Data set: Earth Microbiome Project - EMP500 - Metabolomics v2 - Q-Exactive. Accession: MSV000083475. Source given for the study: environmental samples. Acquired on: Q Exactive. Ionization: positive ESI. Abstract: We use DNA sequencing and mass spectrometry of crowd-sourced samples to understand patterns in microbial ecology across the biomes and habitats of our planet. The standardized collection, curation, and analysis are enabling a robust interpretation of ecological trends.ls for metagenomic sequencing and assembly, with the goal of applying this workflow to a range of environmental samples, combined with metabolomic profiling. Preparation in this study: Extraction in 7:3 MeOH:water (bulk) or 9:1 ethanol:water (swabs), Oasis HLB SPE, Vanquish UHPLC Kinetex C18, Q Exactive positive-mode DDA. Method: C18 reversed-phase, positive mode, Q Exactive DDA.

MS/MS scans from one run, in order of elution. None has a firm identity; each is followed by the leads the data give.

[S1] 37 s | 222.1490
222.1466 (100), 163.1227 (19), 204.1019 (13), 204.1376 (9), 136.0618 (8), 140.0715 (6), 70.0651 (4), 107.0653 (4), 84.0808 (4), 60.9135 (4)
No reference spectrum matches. No formula scored well. Losses from the precursor: H2O to 204.1376. Fragments with one fitting formula: 163.1227 C10H15N2+, 84.0808 C5H10N+, 70.0651 C4H8N+.

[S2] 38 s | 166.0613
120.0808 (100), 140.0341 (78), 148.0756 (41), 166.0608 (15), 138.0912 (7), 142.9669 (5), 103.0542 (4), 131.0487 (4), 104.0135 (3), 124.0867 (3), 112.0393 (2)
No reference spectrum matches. No formula scored well.

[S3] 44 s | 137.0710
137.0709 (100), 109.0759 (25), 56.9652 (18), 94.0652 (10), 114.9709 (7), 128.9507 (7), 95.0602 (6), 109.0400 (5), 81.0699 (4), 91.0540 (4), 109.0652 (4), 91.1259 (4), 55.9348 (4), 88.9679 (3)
Composition C7H9N2O+; not identified further.

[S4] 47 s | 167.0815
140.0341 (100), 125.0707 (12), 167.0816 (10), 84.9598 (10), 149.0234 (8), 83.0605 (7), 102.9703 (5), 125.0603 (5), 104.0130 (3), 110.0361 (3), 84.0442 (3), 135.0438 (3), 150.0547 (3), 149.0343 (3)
Tentative composition C8H11N2O2+.

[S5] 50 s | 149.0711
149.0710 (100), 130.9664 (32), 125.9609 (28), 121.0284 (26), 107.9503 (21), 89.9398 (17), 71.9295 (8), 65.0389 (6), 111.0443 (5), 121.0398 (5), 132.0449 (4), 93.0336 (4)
Tentative composition C8H9N2O+. Another ion of the same compound would help confirm this.

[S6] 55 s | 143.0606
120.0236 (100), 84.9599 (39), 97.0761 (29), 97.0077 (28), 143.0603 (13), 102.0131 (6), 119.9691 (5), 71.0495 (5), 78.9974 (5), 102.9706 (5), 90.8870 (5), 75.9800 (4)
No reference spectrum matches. No formula scored well.

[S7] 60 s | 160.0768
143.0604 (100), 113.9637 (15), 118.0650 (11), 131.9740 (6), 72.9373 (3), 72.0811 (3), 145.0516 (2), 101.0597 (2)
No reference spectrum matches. No formula scored well. Fragments with one fitting formula: 118.0650 C8H8N+.

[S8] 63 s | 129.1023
129.1024 (100, precursor), 112.0758 (74, C6H10NO+ (loss of NH3)), 86.0965 (74, C5H12N+ (loss of HNCO)), 97.0077 (38), 69.0702 (35, C5H9+ (loss of CH4N2O)), 88.9526 (12), 120.0238 (12), 84.0809 (10, C5H10N+ (loss of CH3NO)), 111.9680 (7), 70.9420 (5), 105.9551 (5), 84.0443 (5, C4H6NO+ (loss of C2H7N)), 123.9665 (4), 57.0585 (3)
C6H13N2O+; most likely C6H12N2O as [M+H]+. No structure assigned. Confidence 0.76.
Chance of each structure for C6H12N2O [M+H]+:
5-isocyanatopentan-1-amine, NCCCCCN=C=O: 0.10
other: 0.90
